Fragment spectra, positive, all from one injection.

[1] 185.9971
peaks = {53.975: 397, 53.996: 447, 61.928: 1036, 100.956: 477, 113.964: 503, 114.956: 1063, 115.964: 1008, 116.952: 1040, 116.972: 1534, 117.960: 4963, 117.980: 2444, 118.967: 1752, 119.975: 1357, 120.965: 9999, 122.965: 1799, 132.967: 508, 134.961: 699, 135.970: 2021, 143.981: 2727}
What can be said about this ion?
Reads as inorganic or metal-containing ion. Observed at 14.1 min.

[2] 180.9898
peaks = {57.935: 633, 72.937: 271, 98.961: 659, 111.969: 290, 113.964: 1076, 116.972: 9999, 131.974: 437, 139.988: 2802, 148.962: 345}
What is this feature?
Reads as inorganic or metal-containing ion. Observed at 14.1 min.

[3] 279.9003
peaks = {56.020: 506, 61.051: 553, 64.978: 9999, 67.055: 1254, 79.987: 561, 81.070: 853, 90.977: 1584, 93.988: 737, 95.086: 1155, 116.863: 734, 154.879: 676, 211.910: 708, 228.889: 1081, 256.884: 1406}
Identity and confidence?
Reads as inorganic or metal-containing ion. Observed at 14.2 min.

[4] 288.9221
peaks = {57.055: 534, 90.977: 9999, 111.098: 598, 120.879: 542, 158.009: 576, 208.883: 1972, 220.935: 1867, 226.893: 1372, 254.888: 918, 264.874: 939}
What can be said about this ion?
Reads as inorganic or metal-containing ion. Observed at 14.3 min.

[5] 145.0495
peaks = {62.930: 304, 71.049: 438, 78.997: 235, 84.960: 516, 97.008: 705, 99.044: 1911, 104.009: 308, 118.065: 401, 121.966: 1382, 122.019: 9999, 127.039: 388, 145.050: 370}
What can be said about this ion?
Composition C6H9O4+; not identified further. Much of the strong signal is not assigned to this ion. Observed at 14.7 min.

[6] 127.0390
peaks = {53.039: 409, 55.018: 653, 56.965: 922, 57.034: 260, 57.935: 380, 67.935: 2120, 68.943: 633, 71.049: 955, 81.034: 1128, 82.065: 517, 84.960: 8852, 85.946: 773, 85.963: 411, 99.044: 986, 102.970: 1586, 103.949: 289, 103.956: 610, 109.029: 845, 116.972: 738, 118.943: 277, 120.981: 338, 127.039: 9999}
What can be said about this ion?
Composition C6H7O3+; not identified further. Much of the strong signal is not assigned to this ion. Observed at 14.7 min.

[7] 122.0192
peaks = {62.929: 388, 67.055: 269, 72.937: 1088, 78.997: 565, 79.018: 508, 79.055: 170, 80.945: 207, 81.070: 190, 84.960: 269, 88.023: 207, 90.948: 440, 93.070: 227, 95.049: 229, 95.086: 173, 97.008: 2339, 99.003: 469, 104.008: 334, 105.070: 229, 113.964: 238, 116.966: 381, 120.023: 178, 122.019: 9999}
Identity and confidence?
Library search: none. Formula: undetermined. Precursor loses H2O to 104.008. Observed at 14.8 min.

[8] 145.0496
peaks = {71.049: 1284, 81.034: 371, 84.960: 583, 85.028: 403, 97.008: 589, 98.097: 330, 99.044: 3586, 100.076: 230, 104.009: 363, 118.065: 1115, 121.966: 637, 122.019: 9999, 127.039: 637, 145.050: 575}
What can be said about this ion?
Composition C6H9O4+; not identified further. Much of the strong signal is not assigned to this ion. Observed at 15.2 min.

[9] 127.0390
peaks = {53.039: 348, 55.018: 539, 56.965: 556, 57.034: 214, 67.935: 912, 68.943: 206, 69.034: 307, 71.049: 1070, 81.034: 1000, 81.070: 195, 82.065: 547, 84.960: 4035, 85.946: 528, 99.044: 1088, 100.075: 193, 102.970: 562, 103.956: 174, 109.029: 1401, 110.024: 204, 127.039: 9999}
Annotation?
Composition C6H7O3+; not identified further. Observed at 15.2 min.

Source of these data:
Mass spectrometer: Q Exactive
Study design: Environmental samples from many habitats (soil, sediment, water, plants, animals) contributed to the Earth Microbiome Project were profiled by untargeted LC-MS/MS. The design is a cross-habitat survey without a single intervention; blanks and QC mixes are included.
Run details: run type: blank; method: C18 reversed-phase, positive mode, Q Exactive DDA
Study: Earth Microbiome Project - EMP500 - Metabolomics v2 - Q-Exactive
